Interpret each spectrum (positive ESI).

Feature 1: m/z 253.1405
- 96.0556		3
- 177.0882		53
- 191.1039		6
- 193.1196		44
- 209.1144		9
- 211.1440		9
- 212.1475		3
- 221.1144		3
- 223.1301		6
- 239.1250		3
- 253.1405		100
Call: Candidate ion formulas, none certain: C10H17N6O2+, score 0.27. Precursor loses CH2O to 223.1301, C2H4O2 to 193.1196. Fragments with one fitting formula: 96.0556 C4H6N3+. RT 605 s.

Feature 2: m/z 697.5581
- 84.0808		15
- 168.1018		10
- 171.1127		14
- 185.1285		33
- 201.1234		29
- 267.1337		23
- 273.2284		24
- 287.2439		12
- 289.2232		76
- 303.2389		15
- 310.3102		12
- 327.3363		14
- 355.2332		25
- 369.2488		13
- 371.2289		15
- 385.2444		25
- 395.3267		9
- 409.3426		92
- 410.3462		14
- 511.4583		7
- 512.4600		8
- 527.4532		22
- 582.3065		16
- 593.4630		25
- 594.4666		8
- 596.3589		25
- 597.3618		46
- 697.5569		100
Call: Fragments with one fitting formula: 84.0808 C5H10N+. RT 596 s.

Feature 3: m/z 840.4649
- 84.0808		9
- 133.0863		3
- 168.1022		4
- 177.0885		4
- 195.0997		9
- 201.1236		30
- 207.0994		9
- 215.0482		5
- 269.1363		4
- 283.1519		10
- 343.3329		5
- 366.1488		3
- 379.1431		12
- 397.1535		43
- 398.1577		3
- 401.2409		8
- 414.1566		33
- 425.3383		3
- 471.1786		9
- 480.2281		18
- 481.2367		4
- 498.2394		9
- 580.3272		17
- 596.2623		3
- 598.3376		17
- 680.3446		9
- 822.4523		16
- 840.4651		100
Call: Precursor loses H2O to 822.4523. Fragments with one fitting formula: 133.0863 C6H13O3+, 84.0808 C5H10N+. RT 612 s.

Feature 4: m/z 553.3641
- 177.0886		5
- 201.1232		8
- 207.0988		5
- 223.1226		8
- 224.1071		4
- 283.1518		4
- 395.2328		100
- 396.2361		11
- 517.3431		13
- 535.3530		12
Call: Ion formula probably C33H49N2O5+. RT 625 s.
Peaks:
201.1232: C9H17N2O3+
223.1226: C15H15N2+
224.1071: C15H14NO+
395.2328: C24H31N2O3+
517.3431: C33H45N2O3+ (loss of 2 H2O)
535.3530: C33H47N2O4+ (loss of H2O)

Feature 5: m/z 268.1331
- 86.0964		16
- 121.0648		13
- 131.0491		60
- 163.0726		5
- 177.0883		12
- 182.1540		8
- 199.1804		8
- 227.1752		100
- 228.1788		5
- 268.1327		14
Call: Ion formula C17H18NO2+; adduct and structure open. Some main peaks are unassigned, so the spectrum may be mixed. RT 623 s.

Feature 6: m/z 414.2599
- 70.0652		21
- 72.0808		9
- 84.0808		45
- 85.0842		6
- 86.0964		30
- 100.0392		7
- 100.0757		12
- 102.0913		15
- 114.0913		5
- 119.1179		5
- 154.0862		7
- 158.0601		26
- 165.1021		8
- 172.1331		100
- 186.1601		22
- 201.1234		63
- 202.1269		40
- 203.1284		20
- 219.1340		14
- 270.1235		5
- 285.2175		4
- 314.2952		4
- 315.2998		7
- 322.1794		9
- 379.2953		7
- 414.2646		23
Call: Ion formula probably C20H36N3O6+. RT 595 s.
Peaks:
70.0652: C4H8N+
72.0808: C4H10N+
84.0808: C5H10N+
86.0964: C5H12N+
100.0392: C4H6NO2+
100.0757: C5H10NO+
102.0913: C5H12NO+
114.0913: C6H12NO+
119.1179: C5H15N2O+
154.0862: C8H12NO2+
158.0601: C10H8NO+
165.1021: C9H13N2O+
172.1331: C9H18NO2+
186.1601: C9H20N3O+
201.1234: C9H17N2O3+
219.1340: C9H19N2O4+
285.2175: C15H29N2O3+
414.2646: precursor
Structure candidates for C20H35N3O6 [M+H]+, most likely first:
CCC(C)C(NC(=O)OC(C)(C)C)C(=O)N1CCC(C(=O)N(C)CC(=O)O)CC1 0.21
CC(C)CC(NC(=O)OC(C)(C)C)C(=O)N1CCC(C(=O)N(C)CC(=O)O)CC1 0.09
CCC(C)C(NC(=O)OC(C)(C)C)C(=O)N1CCC(C(=O)NC(C)C(=O)O)CC1 0.07
none of these 0.63

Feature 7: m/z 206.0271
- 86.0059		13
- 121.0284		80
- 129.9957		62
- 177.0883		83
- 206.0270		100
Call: Ion C10H8NO2S+, likely [M+H]+ of C10H7NO2S; structure open. Likely class: Organooxygen compounds. RT 614 s.
Peaks:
86.0059: C3H4NS+
121.0284: C7H5O2+ (loss of C3H3NS)
129.9957: C4H4NO2S+ (loss of C6H4)
206.0270: precursor
Structure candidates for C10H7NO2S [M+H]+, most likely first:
(4-hydroxyphenyl)-(1,3-thiazol-2-yl)methanone, O=C(c1ccc(O)cc1)c1nccs1 0.44
(2-hydroxyphenyl)-(1,3-thiazol-2-yl)methanone, O=C(c1nccs1)c1ccccc1O 0.32
none of these 0.24

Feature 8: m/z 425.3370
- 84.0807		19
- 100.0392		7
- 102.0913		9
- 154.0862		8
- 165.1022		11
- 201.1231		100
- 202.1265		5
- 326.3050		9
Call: Ion formula probably C24H45N2O4+. RT 599 s.
Peaks:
84.0807: C5H10N+
100.0392: C4H6NO2+
102.0913: C5H12NO+
154.0862: C8H12NO2+
165.1022: C9H13N2O+
201.1231: C9H17N2O3+
326.3050: C20H40NO2+ (loss of C4H5NO2)

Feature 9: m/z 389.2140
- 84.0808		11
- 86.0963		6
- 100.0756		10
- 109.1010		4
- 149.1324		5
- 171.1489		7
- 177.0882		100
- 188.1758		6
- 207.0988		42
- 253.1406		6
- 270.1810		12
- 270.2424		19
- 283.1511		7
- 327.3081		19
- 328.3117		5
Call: Ion C15H29N6O6+, likely [M+H]+ of C15H28N6O6; structure open. A better scan would help confirm this. RT 617 s.
Peaks:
84.0808: C5H10N+
86.0963: C5H12N+
100.0756: C5H10NO+
109.1010: C8H13+
149.1324: C11H17+
171.1489: C9H19N2O+
177.0882: C7H9N6+
188.1758: C9H22N3O+
207.0988: C8H11N6O+
270.1810: C13H24N3O3+
283.1511: C11H19N6O3+

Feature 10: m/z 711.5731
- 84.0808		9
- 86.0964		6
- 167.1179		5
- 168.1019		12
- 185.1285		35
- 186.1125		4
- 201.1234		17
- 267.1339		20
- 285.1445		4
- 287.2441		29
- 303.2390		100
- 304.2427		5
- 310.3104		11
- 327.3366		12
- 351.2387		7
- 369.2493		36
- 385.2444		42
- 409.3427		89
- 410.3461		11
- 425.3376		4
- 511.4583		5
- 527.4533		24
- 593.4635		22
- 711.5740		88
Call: Fragments with one fitting formula: 86.0964 C5H12N+, 84.0808 C5H10N+. RT 598 s.

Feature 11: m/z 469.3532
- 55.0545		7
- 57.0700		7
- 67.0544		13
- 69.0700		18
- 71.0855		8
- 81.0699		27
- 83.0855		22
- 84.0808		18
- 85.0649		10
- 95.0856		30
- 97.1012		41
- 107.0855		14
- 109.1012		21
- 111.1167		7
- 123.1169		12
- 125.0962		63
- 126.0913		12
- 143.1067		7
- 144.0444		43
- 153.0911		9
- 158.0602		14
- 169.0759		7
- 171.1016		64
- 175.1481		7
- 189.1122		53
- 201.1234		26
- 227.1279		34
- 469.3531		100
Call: Fragments with one fitting formula: 171.1016 C9H15O3+, 143.1067 C8H15O2+, 125.0962 C8H13O+, 123.1169 C9H15+, 111.1167 C8H15+, 109.1012 C8H13+, 107.0855 C8H11+, 97.1012 C7H13+, 95.0856 C7H11+, 85.0649 C5H9O+, 84.0808 C5H10N+, 83.0855 C6H11+, 81.0699 C6H9+, 71.0855 C5H11+, 69.0700 C5H9+, 67.0544 C5H7+, 57.0700 C4H9+, 55.0545 C4H7+. RT 630 s.

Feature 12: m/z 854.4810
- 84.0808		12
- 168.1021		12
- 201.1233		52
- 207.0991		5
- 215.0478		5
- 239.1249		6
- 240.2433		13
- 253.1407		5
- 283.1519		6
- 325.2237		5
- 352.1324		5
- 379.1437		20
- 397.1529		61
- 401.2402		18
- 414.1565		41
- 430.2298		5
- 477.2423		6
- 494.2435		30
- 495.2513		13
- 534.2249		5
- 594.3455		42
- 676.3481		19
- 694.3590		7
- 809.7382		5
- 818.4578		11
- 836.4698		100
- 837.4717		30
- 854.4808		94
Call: Precursor loses H2O to 836.4698, 2 H2O to 818.4578. Fragments with one fitting formula: 84.0808 C5H10N+. RT 620 s.

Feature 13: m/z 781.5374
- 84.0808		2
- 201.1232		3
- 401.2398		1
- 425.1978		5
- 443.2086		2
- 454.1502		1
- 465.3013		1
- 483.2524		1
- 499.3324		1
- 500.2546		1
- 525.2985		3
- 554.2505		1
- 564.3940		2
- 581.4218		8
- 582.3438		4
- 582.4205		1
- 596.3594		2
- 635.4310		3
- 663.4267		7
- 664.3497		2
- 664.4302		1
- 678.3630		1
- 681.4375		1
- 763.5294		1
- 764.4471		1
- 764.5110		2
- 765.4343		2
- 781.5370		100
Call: Precursor loses NH3 to 764.5110, H2O to 763.5294. Fragments with one fitting formula: 84.0808 C5H10N+. RT 612 s.

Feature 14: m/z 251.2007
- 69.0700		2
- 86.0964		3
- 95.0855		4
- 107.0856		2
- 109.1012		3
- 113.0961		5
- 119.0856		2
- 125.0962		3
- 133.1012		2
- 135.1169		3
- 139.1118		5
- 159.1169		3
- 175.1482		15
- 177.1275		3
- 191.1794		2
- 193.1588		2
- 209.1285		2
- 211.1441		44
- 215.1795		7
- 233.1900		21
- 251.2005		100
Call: Ion C16H27O2+, likely [M+H]+ of C16H26O2; structure open. RT 629 s.
Peaks:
69.0700: C5H9+
95.0855: C7H11+
107.0856: C8H11+
109.1012: C8H13+
113.0961: C7H13O+
119.0856: C9H11+
125.0962: C8H13O+
133.1012: C10H13+
135.1169: C10H15+
139.1118: C9H15O+
175.1482: C13H19+ (loss of C3H8O2)
177.1275: C12H17O+ (loss of C4H10O)
191.1794: C14H23+ (loss of C2H4O2)
193.1588: C13H21O+ (loss of C3H6O)
215.1795: C16H23+ (loss of 2 H2O)
233.1900: C16H25O+ (loss of H2O)
251.2005: precursor

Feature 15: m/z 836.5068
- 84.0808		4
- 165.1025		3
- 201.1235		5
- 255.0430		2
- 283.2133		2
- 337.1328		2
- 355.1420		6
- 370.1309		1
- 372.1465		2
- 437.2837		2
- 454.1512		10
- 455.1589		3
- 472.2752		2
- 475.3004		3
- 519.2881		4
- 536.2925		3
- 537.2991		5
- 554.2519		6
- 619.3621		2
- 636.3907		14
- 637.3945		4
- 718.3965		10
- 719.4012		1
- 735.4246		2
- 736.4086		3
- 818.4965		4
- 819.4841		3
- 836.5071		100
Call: Precursor loses H2O to 818.4965. Fragments with one fitting formula: 165.1025 C9H13N2O+, 84.0808 C5H10N+. RT 626 s.

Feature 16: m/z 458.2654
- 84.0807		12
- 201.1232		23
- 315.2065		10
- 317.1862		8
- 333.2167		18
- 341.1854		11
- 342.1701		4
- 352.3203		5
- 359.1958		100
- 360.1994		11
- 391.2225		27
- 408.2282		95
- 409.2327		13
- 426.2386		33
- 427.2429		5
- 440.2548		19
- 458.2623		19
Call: Ion formula probably C25H36N3O5+. RT 625 s.
Peaks:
84.0807: C5H10N+
201.1232: C9H17N2O3+
315.2065: C19H27N2O2+
317.1862: C18H25N2O3+
333.2167: C19H29N2O3+
341.1854: C20H25N2O3+
342.1701: C20H24NO4+
359.1958: C20H27N2O4+ (loss of C5H9NO)
391.2225: C21H31N2O5+ (loss of C4H5N)
408.2282: C24H30N3O3+ (loss of CH6O2)
426.2386: C24H32N3O4+ (loss of CH4O)
440.2548: C25H34N3O4+ (loss of H2O)
458.2623: precursor

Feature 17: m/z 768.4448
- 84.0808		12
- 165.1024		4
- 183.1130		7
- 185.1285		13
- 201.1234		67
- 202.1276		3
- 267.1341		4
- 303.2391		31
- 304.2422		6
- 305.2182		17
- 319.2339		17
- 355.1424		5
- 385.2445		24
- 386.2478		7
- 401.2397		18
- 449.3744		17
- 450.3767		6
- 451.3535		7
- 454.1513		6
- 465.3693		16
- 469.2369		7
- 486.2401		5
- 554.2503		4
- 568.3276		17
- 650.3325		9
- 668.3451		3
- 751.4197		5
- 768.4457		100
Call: Fragments with one fitting formula: 165.1024 C9H13N2O+, 84.0808 C5H10N+. RT 630 s.

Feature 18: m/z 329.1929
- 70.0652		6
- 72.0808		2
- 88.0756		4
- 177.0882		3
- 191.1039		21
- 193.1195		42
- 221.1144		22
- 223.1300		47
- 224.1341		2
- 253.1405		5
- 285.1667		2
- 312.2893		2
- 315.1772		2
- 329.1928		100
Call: Fragments with one fitting formula: 88.0756 C4H10NO+, 70.0652 C4H8N+. RT 604 s.

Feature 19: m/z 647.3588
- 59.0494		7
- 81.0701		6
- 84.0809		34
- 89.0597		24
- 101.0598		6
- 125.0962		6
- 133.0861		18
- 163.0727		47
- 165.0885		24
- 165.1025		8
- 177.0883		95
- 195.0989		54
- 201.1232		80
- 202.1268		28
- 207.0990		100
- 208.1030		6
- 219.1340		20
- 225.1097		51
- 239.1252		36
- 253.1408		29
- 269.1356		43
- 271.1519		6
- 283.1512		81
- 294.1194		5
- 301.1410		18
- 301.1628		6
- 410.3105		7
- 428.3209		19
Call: Fragments with one fitting formula: 165.1025 C9H13N2O+, 133.0861 C6H13O3+, 125.0962 C8H13O+, 101.0598 C5H9O2+, 89.0597 C4H9O2+, 84.0809 C5H10N+, 81.0701 C6H9+, 59.0494 C3H7O+. RT 619 s.

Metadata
Organism or sample type: Micromonospora chokoriensis
Mass spectrometer: Q Exactive
Study design: Micromonospora chokoriensis strains were grown on A1 agar and extracted to look for desferrioxamine and ferrioxamine siderophores.
This injection: extract: Bligh and Dyer extraction, lower layer, methanol reconstituted; medium: A1 agar; method: Q Exactive
Data set: Micromonospora DesFerrioxamines
Tags: Micromonospora, Desferrioxamine, Ferrioxamine
Accession: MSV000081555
